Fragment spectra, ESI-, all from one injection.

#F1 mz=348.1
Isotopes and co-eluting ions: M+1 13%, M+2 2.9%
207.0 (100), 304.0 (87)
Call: Tentatively Ampicillin, CC1(C)SC2C(NC(=O)C(N)c3ccccc3)C(=O)N2C1C(=O)O or a related isomer (C16H19N3O4S, [M-H]-). A better scan would help confirm this. Retention 39.3 min. Collision energy 35.
Candidates for C16H19N3O4S [M-H]-, with the chance of each: Ampicillin, CC1(C)SC2C(NC(=O)C(N)c3ccccc3)C(=O)N2C1C(=O)O, p=0.56; CC1(C)SC2CN(NC(=O)Cc3ccccc3)C(=O)N2C1C(=O)O, p=0.06; Penicillin T, CC1(C)SC2C(NC(=O)Cc3ccc(N)cc3)C(=O)N2C1C(=O)O, p=0.06; cephradine, CC1=C(C(=O)O)N2C(=O)C(NC(=O)C(N)C3=CCC=CC3)C2SC1, p=0.04; something else, p=0.28

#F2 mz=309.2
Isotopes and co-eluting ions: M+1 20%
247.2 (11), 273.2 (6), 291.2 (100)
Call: Ion formula probably C18H29O4-. A better scan would help confirm this. Retention 39.4 min. Collision energy 35.

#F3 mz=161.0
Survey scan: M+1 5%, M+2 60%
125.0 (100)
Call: Ion formula probably C6H3Cl2O-. May be an in-source fragment. Retention 39.5 min. Collision energy 35.

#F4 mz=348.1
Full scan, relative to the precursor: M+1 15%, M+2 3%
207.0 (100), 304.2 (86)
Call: Tentatively Ampicillin, CC1(C)SC2C(NC(=O)C(N)c3ccccc3)C(=O)N2C1C(=O)O or a related isomer (C16H19N3O4S, [M-H]-). A better scan would help confirm this. Retention 39.3 min. Collision energy 35.
Candidates for C16H19N3O4S [M-H]-, with the chance of each: Ampicillin, CC1(C)SC2C(NC(=O)C(N)c3ccccc3)C(=O)N2C1C(=O)O, p=0.56; CC1(C)SC2CN(NC(=O)Cc3ccccc3)C(=O)N2C1C(=O)O, p=0.06; Penicillin T, CC1(C)SC2C(NC(=O)Cc3ccc(N)cc3)C(=O)N2C1C(=O)O, p=0.06; cephradine, CC1=C(C(=O)O)N2C(=O)C(NC(=O)C(N)C3=CCC=CC3)C2SC1, p=0.04; something else, p=0.28

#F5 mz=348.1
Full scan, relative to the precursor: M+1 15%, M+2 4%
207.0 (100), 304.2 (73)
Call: Tentatively Ampicillin, CC1(C)SC2C(NC(=O)C(N)c3ccccc3)C(=O)N2C1C(=O)O or a related isomer (C16H19N3O4S, [M-H]-). A better scan would help confirm this. Retention 39.3 min. Collision energy 35.
Candidates for C16H19N3O4S [M-H]-, with the chance of each: Ampicillin, CC1(C)SC2C(NC(=O)C(N)c3ccccc3)C(=O)N2C1C(=O)O, p=0.56; CC1(C)SC2CN(NC(=O)Cc3ccccc3)C(=O)N2C1C(=O)O, p=0.06; Penicillin T, CC1(C)SC2C(NC(=O)Cc3ccc(N)cc3)C(=O)N2C1C(=O)O, p=0.06; cephradine, CC1=C(C(=O)O)N2C(=O)C(NC(=O)C(N)C3=CCC=CC3)C2SC1, p=0.04; something else, p=0.28

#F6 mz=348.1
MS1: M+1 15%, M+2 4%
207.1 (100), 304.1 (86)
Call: Ion formula probably C16H18N3O4S-. A better scan would help confirm this. Retention 39.5 min. Collision energy 35.

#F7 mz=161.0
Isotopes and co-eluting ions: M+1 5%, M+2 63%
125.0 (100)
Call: Ion formula probably C6H3Cl2O-. May be an in-source fragment. Retention 39.4 min. Collision energy 35.

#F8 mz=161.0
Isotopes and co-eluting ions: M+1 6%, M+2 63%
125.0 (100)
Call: Ion formula probably C6H3Cl2O-. May be an in-source fragment. Retention 39.3 min. Collision energy 35.

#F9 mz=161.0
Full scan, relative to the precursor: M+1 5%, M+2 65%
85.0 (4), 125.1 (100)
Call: Ion formula probably C6H3Cl2O-. May be an in-source fragment. Retention 39.3 min. Collision energy 35.

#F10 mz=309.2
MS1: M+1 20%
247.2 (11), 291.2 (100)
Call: Ion formula probably C18H29O4-. A better scan would help confirm this. Retention 39.4 min. Collision energy 35.

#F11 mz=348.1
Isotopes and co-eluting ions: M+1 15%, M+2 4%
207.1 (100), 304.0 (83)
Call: Ion formula probably C16H18N3O4S-. A better scan would help confirm this. Retention 39.5 min. Collision energy 35.

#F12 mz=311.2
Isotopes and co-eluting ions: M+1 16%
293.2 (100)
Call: Ion formula probably C18H31O4-. A better scan would help confirm this. Retention 39.4 min. Collision energy 35.

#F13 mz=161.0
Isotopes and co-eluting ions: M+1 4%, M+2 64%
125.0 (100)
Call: Ion formula probably C6H3Cl2O-. May be an in-source fragment. Retention 39.3 min. Collision energy 35.

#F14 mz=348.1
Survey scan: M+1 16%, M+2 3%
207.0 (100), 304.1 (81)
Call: Tentatively Ampicillin, CC1(C)SC2C(NC(=O)C(N)c3ccccc3)C(=O)N2C1C(=O)O or a related isomer (C16H19N3O4S, [M-H]-). A better scan would help confirm this. Retention 39.3 min. Collision energy 35.
Candidates for C16H19N3O4S [M-H]-, with the chance of each: Ampicillin, CC1(C)SC2C(NC(=O)C(N)c3ccccc3)C(=O)N2C1C(=O)O, p=0.56; CC1(C)SC2CN(NC(=O)Cc3ccccc3)C(=O)N2C1C(=O)O, p=0.06; Penicillin T, CC1(C)SC2C(NC(=O)Cc3ccc(N)cc3)C(=O)N2C1C(=O)O, p=0.06; cephradine, CC1=C(C(=O)O)N2C(=O)C(NC(=O)C(N)C3=CCC=CC3)C2SC1, p=0.04; something else, p=0.28

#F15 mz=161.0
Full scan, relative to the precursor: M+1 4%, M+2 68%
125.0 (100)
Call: Ion formula probably C6H3Cl2O-. May be an in-source fragment. Retention 39.4 min. Collision energy 35.

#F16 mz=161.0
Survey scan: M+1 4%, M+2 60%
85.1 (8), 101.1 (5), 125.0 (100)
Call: Ion formula probably C6H3Cl2O-. May be an in-source fragment. Retention 39.4 min. Collision energy 35.

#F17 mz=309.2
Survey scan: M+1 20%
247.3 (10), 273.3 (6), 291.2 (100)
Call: Ion formula probably C18H29O4-. A better scan would help confirm this. Retention 39.5 min. Collision energy 35.

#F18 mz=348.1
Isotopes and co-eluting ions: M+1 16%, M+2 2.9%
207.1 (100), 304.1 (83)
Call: Tentatively Ampicillin, CC1(C)SC2C(NC(=O)C(N)c3ccccc3)C(=O)N2C1C(=O)O or a related isomer (C16H19N3O4S, [M-H]-). A better scan would help confirm this. Retention 39.4 min. Collision energy 35.
Candidates for C16H19N3O4S [M-H]-, with the chance of each: Ampicillin, CC1(C)SC2C(NC(=O)C(N)c3ccccc3)C(=O)N2C1C(=O)O, p=0.56; CC1(C)SC2CN(NC(=O)Cc3ccccc3)C(=O)N2C1C(=O)O, p=0.06; Penicillin T, CC1(C)SC2C(NC(=O)Cc3ccc(N)cc3)C(=O)N2C1C(=O)O, p=0.06; cephradine, CC1=C(C(=O)O)N2C(=O)C(NC(=O)C(N)C3=CCC=CC3)C2SC1, p=0.04; something else, p=0.28

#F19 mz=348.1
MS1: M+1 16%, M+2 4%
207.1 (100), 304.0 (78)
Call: Tentatively Ampicillin, CC1(C)SC2C(NC(=O)C(N)c3ccccc3)C(=O)N2C1C(=O)O or a related isomer (C16H19N3O4S, [M-H]-). A better scan would help confirm this. Retention 39.5 min. Collision energy 35.
Candidates for C16H19N3O4S [M-H]-, with the chance of each: Ampicillin, CC1(C)SC2C(NC(=O)C(N)c3ccccc3)C(=O)N2C1C(=O)O, p=0.56; CC1(C)SC2CN(NC(=O)Cc3ccccc3)C(=O)N2C1C(=O)O, p=0.06; Penicillin T, CC1(C)SC2C(NC(=O)Cc3ccc(N)cc3)C(=O)N2C1C(=O)O, p=0.06; cephradine, CC1=C(C(=O)O)N2C(=O)C(NC(=O)C(N)C3=CCC=CC3)C2SC1, p=0.04; something else, p=0.28

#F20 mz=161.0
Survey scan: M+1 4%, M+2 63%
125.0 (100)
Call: Ion formula probably C6H3Cl2O-. May be an in-source fragment. Retention 39.5 min. Collision energy 35.

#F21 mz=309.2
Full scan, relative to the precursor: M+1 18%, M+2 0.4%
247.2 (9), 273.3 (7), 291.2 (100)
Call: Ion formula probably C18H29O4-. A better scan would help confirm this. Retention 39.5 min. Collision energy 35.

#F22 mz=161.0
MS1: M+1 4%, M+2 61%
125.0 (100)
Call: Ion formula probably C6H3Cl2O-. Retention 39.4 min. Collision energy 35.

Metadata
Listed for the study as a whole: Jatropha curcas, blank sample
MS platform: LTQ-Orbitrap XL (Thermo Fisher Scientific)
Run details: dev stage: stage 1 (female flower-buds); organism: Jatropha curcas; isolate: KDRI2022_SE15_JC0001; tissue: fruit
Dataset: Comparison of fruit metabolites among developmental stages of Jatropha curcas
